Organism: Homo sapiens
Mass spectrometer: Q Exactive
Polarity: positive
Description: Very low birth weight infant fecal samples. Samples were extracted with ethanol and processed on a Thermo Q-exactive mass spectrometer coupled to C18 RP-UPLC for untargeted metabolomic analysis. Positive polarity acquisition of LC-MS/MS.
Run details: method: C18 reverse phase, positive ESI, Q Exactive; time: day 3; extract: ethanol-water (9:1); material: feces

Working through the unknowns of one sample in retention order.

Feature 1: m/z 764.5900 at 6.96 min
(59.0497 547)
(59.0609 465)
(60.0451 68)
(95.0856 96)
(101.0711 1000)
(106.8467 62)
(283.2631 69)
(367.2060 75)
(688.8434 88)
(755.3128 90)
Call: By mass alone: 101.0711 C4H9N2O+, 95.0856 C7H11+, 60.0451 C2H6NO+, 59.0609 C2H7N2+, 59.0497 C3H7O+. Formula: undetermined. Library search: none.

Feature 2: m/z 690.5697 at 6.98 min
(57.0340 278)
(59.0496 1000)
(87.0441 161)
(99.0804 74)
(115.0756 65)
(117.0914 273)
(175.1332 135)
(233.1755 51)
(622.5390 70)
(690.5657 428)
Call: By mass alone: 117.0914 C6H13O2+, 87.0441 C4H7O2+, 59.0496 C3H7O+, 57.0340 C3H5O+. Tentative formulas, best first: C42H76NO6+ 0.28. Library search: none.

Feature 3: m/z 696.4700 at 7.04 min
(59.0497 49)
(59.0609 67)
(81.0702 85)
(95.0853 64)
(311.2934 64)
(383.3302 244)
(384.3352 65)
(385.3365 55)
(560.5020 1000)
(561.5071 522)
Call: By mass alone: 95.0853 C7H11+, 81.0702 C6H9+, 59.0609 C2H7N2+. Formula: undetermined. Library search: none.

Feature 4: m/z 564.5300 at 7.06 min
(82.0653 46) C5H8N+
(252.2684 93) C17H34N+
(262.2527 70) C18H32N+
(264.2683 1000) C18H34N+
(265.2718 173)
(281.2946 35)
(282.2787 228) C18H36NO+
(309.3258 34)
(310.3098 112) C20H40NO+
(546.5242 42) C36H68NO2+ loss of H2O
Call: Ion C36H70NO3+, likely [M+H]+ of C36H69NO3; structure open. Likely class: Sphingolipids. Confidence 0.99.

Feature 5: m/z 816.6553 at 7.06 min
(60.0449 1000) C2H6NO+
(81.0702 153) C6H9+
(95.0856 158) C7H11+
(245.2260 126) C18H29+
(262.2529 646) C18H32N+
(280.2631 527) C18H34NO+
(298.2729 188) C18H36NO2+
(618.5770 127) C44H74O+•
(636.5938 470) C40H78NO4+
(637.5975 177)
Call: Ion formula probably C46H90NO10+. Confidence 0.71.

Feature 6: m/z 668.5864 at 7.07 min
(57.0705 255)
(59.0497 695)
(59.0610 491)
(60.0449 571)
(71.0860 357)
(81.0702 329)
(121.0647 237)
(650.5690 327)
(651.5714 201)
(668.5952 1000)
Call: By mass alone: 81.0702 C6H9+, 71.0860 C5H11+, 60.0449 C2H6NO+, 59.0610 C2H7N2+, 59.0497 C3H7O+, 57.0705 C4H9+. Formula: undetermined. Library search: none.

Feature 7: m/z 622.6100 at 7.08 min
(57.0340 212) C3H5O+
(59.0497 1000) C3H7O+
(87.0442 184) C4H7O2+
(99.0805 73) C6H11O+
(108.0858 76)
(115.0755 144) C6H11O2+
(117.0911 249) C6H13O2+
(175.1330 144) C9H19O3+
(233.1750 81)
(264.2685 286) C18H34N+
Call: Ion C40H80NO3+, likely [M+H]+ of C40H79NO3; structure open. A better scan would help confirm this. Confidence 0.77.

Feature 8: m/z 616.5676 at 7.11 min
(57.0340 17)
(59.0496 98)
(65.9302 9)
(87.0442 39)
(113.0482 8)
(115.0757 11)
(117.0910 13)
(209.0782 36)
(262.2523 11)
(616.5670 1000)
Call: By mass alone: 87.0442 C4H7O2+, 59.0496 C3H7O+, 57.0340 C3H5O+. Formula: undetermined. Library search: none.
